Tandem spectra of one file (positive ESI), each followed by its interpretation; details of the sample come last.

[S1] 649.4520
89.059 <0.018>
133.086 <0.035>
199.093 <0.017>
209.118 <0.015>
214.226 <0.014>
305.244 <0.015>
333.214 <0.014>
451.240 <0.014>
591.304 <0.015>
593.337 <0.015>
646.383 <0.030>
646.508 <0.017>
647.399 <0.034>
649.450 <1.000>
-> Best ion formula, uncertain: C32H66NaO11+. This scan alone may not settle the call. RT = 6.6 min

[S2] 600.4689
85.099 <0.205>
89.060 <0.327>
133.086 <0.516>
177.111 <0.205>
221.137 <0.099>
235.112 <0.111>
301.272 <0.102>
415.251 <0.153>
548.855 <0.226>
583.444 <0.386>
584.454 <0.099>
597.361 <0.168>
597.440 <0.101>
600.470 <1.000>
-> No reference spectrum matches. No formula scored well. Fragments with one fitting formula: 133.086 C6H13O3+, 89.060 C4H9O2+. RT = 6.6 min

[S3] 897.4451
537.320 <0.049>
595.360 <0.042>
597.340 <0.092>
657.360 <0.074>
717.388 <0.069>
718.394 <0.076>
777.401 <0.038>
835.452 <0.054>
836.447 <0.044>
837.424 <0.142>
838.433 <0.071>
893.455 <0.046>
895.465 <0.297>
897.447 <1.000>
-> Best ion formula, uncertain: C43H70NaO18+. This scan alone may not settle the call. (p = 0.79). RT = 6.5 min.
Assigned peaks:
m/z 595.360 C34H52NaO7+
m/z 597.340 C33H50NaO8+
m/z 657.360 C35H54NaO10+
m/z 836.447 C42H69NaO15+•
m/z 897.447 C43H70NaO18+ (precursor)

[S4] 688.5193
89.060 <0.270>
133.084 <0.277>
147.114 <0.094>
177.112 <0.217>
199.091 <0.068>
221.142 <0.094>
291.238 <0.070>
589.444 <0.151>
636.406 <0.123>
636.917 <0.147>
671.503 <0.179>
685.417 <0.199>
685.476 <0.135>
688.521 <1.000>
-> Ion formula C34H74NO12+; adduct and structure open. This scan alone may not settle the call. RT = 6.6 min

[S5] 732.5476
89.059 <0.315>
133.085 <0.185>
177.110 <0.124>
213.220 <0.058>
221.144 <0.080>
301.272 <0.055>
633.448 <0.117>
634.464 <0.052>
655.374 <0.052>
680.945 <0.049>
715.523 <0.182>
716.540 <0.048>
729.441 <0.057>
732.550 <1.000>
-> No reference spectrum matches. No formula scored well. Fragments with one fitting formula: 133.085 C6H13O3+, 89.059 C4H9O2+. RT = 6.5 min

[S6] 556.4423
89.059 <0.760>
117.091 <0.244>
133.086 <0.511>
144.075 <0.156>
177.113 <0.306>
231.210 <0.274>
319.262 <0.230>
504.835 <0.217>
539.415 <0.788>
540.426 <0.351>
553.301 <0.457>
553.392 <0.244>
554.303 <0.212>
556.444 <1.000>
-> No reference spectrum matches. No formula scored well. Losses from the precursor: NH3 to 539.415. Fragments with one fitting formula: 133.086 C6H13O3+, 117.091 C6H13O2+. RT = 6.6 min

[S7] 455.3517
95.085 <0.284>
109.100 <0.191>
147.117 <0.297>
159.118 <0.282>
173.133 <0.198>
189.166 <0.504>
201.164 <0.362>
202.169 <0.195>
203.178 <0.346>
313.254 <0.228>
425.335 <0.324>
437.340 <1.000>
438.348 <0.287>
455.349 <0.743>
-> Ion formula C30H47O3+; adduct and structure open. RT = 6.6 min

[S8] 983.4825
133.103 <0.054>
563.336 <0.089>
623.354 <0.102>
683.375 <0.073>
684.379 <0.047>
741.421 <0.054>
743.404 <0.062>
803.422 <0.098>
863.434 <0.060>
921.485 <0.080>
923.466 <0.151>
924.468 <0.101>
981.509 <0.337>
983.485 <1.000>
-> Best ion formula, uncertain: C47H76NaO20+. RT = 6.6 min

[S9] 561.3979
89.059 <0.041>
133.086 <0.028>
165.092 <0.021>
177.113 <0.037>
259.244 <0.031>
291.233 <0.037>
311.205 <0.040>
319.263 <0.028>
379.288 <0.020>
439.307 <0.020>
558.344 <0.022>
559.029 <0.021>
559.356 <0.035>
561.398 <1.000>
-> Best ion formula, uncertain: C28H58NaO9+. This scan alone may not settle the call. RT = 6.6 min

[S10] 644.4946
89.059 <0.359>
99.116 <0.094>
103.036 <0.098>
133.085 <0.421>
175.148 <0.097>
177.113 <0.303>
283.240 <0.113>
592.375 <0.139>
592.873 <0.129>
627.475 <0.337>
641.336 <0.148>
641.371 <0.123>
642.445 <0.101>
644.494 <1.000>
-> Likely CCCCCCCCCCCCOCCOCCOCCOCCOCCOCCOCCOCCOCCOCCO or a close isomer (C32H66O11, [M+NH4]+). RT = 6.6 min

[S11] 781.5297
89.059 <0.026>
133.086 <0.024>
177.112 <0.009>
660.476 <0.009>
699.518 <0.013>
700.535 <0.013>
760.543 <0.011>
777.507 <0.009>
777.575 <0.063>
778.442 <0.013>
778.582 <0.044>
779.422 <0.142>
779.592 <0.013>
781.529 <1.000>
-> Best ion formula, uncertain: C38H78NaO14+. Another ion of the same compound would help confirm this. RT = 6.5 min

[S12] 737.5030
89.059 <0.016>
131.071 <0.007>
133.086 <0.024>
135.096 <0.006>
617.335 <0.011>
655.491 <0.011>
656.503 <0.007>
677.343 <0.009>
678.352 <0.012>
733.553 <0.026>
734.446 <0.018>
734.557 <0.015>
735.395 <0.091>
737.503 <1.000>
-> Best ion formula, uncertain: C36H74NaO13+. Another ion of the same compound would help confirm this. RT = 6.5 min

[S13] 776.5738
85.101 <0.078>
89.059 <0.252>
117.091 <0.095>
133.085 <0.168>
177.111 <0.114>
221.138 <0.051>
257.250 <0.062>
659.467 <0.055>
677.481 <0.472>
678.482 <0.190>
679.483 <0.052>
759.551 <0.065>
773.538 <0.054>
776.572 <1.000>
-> Ion C38H82NO14+, likely [M+NH4]+ of C38H78O14; structure open. (p = 0.75). RT = 6.5 min.
Ranked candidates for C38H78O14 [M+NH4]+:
CCCCCCCCCCCCOCCOCCOCCOCCOCCOCCOCCOCCOCCOCCOCCOCCOCCO (0.31)
not listed (0.69)
Assigned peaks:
m/z 85.101 C6H13+
m/z 89.059 C4H9O2+
m/z 117.091 C6H13O2+
m/z 133.085 C6H13O3+
m/z 177.111 C8H17O4+
m/z 221.138 C10H21O5+
m/z 677.481 C36H69O11+ (C2H13NO3 lost)
m/z 776.572 C38H82NO14+ (precursor)

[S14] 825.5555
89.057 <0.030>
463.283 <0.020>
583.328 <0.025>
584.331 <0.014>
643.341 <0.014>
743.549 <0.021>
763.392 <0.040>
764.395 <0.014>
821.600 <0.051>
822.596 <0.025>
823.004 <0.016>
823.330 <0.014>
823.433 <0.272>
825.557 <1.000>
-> Best ion formula, uncertain: C40H82NaO15+. Another ion of the same compound would help confirm this. RT = 6.5 min

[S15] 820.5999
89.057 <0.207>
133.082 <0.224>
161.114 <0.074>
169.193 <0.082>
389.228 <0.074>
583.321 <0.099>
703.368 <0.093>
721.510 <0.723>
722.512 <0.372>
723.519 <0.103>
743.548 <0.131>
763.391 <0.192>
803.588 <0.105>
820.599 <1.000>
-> Best ion formula, uncertain: C40H86NO15+. This scan alone may not settle the call. RT = 6.5 min

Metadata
Species: Homo sapiens
Instrument: maXis impact HD
Material: stool (fecal swab)
Method: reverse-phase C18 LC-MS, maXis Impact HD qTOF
Extract: 90% ethanol-water
Data set: American Gut Phase 1 - Metabolomics
MassIVE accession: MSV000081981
